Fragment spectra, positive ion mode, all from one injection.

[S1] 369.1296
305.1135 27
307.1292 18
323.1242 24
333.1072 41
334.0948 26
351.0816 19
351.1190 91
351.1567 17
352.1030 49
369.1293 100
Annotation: Best ion formula, uncertain: C16H21N2O8+. A better scan would help confirm this. Confidence 0.89. It comes off at 1.1 min.
Peaks:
369.1293 = C16H21N2O8+ precursor
352.1030 = C16H18NO8+ loss of NH3
351.1190 = C16H19N2O7+ loss of H2O
333.1072 = C16H17N2O6+ loss of 2 H2O
323.1242 = C15H19N2O6+ loss of CH2O2
307.1292 = C15H19N2O5+ loss of CH2O3
305.1135 = C15H17N2O5+ loss of CH2O2 + H2O

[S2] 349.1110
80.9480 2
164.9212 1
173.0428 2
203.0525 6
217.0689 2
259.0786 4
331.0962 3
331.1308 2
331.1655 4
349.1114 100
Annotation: C12H22NaO10+; most likely C12H22O10 as [M+Na]+. No structure assigned. It comes off at 0.8 min.

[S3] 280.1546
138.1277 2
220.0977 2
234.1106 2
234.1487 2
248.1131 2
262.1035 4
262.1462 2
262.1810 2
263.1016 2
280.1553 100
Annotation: Best ion formula, uncertain: C15H22NO4+. Confidence 0.82. It comes off at 0.9 min.
Peaks:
280.1553 = C15H22NO4+ precursor
234.1487 = C14H20NO2+ loss of CH2O2
220.0977 = C12H14NO3+ loss of C3H8O
138.1277 = C9H16N+

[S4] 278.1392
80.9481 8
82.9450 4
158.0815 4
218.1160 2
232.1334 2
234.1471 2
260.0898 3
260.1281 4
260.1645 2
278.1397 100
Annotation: The ion is C15H20NO4+. A better scan would help confirm this. It comes off at 0.8 min.

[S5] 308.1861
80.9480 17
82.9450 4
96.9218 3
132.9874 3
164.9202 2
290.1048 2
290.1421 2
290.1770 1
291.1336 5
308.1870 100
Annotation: The ion is C17H26NO4+. A better scan would help confirm this. It comes off at 0.8 min.

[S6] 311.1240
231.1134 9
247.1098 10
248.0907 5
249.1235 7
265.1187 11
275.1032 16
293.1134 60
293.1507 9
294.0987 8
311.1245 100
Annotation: C14H19N2O6+; most likely C14H18N2O6 as [M+H]+. No structure assigned. Confidence 0.88. It comes off at 1.1 min.
Peaks:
311.1245 = C14H19N2O6+ precursor
293.1134 = C14H17N2O5+ loss of H2O
275.1032 = C14H15N2O4+ loss of 2 H2O
265.1187 = C13H17N2O4+ loss of CH2O2
249.1235 = C13H17N2O3+ loss of CH2O3
231.1134 = C13H15N2O2+ loss of CH4O4

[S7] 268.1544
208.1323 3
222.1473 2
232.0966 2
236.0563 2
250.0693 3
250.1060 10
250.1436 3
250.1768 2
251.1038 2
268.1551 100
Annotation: The ion is C14H22NO4+. A better scan would help confirm this. It comes off at 1.1 min.

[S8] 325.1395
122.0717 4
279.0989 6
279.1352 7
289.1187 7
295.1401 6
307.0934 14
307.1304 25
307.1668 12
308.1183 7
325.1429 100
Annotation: Neutral losses: 2 H2O to 289.1187, CH2O2 to 279.1352, C2H6O to 279.0989. Small ions: 122.0717 C6H8N3+. It comes off at 1.0 min.

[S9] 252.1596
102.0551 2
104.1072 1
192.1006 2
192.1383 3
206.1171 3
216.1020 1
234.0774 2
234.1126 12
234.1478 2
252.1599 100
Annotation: Best ion formula, uncertain: C14H22NO3+. A better scan would help confirm this. It comes off at 0.8 min.

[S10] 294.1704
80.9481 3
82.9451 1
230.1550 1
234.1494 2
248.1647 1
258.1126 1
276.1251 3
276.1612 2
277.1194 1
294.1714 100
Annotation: The ion is C16H24NO4+. A better scan would help confirm this. It comes off at 0.7 min.

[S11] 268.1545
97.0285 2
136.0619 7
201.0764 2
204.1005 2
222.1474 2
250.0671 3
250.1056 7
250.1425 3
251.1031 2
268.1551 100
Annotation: The ion is C14H22NO4+. A better scan would help confirm this. It comes off at 0.9 min.

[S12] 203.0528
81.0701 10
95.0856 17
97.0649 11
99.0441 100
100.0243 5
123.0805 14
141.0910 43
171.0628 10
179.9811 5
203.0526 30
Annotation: Best ion formula, uncertain: C6H12NaO6+. A better scan would help confirm this. Confidence 0.74. It comes off at 0.7 min.
Peaks:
203.0526 = C6H12NaO6+ precursor
99.0441 = C5H7O2+

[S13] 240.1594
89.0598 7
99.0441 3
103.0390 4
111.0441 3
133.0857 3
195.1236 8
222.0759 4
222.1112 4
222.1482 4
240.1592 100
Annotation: C13H22NO3+; most likely C13H21NO3 as [M+H]+. No structure assigned. A better scan would help confirm this. Confidence 0.73. It comes off at 1.0 min.
Peaks:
240.1592 = C13H22NO3+ precursor
222.1482 = C13H20NO2+ loss of H2O
111.0441 = C6H7O2+
103.0390 = C4H7O3+
99.0441 = C5H7O2+

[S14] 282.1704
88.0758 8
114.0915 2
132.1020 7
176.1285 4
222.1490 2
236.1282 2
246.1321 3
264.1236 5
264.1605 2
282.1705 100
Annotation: Best ion formula, uncertain: C15H24NO4+. Confidence 0.56. It comes off at 0.7 min.
Peaks:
282.1705 = C15H24NO4+ precursor
264.1605 = C15H22NO3+ loss of H2O
236.1282 = C13H18NO3+ loss of C2H6O
222.1490 = C13H20NO2+ loss of C2H4O2
176.1285 = C8H18NO3+
132.1020 = C6H14NO2+
114.0915 = C6H12NO+
88.0758 = C4H10NO+

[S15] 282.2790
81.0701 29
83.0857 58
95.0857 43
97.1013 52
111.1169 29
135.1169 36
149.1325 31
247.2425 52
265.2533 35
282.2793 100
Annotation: A weak lead: FA 18:1 amide, C18H35NO, [M+H]+. Confidence 0.64. It comes off at 0.4 min.
Peaks:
282.2793 = C18H36NO+ precursor
265.2533 = C18H33O+ loss of NH3
247.2425 = C18H31+ loss of H2O + NH3
149.1325 = C11H17+
135.1169 = C10H15+
111.1169 = C8H15+
97.1013 = C7H13+
95.0857 = C7H11+
83.0857 = C6H11+
81.0701 = C6H9+

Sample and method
Source given for the study: environmental samples
MS platform: Q Exactive
Study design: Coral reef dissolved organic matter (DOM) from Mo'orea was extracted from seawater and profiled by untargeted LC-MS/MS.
Method: Q Exactive LC-MS/MS, PPL extract
Material: seawater DOM (PPL extract)
Setting: coral reef, Mo'orea
Study: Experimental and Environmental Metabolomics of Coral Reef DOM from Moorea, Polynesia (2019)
